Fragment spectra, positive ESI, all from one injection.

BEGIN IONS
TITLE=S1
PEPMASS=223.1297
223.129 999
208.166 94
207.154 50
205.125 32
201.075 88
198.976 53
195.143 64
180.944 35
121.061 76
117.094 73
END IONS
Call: Ion formula probably C11H20NaO3+. Another ion of the same compound would help confirm this. Retention 2.4 min.

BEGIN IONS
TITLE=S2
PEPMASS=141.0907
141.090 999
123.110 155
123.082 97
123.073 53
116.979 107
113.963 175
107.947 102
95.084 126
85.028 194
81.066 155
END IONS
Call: Ion C8H13O2+, likely [M+H]+ of C8H12O2; structure open. Retention 2.5 min.

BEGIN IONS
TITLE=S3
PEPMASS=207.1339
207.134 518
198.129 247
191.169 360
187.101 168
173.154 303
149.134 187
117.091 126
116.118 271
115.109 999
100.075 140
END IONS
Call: Ion formula probably C11H20NaO2+. Another ion of the same compound would help confirm this. Retention 3.9 min.

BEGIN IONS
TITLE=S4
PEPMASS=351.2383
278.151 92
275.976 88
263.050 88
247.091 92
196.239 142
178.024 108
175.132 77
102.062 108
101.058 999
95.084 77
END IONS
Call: Formula candidates: C17H35O7+ (score 0.12, explains 35%). Retention 4.2 min.

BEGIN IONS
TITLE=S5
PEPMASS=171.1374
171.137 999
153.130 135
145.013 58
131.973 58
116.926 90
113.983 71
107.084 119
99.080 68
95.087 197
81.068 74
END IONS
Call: Ion C10H19O2+, likely [M+H]+ of C10H18O2; structure open. Retention 4.3 min.

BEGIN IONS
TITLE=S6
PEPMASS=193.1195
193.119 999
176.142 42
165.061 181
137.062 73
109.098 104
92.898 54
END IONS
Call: Ion formula probably C10H18NaO2+. Retention 4.3 min.

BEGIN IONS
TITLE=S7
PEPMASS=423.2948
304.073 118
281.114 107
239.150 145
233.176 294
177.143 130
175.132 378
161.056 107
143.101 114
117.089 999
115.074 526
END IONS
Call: Ion formula probably C21H43O8+. Confidence 0.82. Retention 4.4 min.

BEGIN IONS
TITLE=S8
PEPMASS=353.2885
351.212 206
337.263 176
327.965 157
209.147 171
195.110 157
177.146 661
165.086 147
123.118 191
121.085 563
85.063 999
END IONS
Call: Possibly a dimer of the ion at 177.146. Low-mass fragments fit 123.118 C9H15+, 121.085 C5H13O3+. Retention 4.4 min.

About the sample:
Species: Citrus sinensis
Instrument: maXis 4G
Strain: Valencia orange
Extract: ethanol
Material: leaf
Title: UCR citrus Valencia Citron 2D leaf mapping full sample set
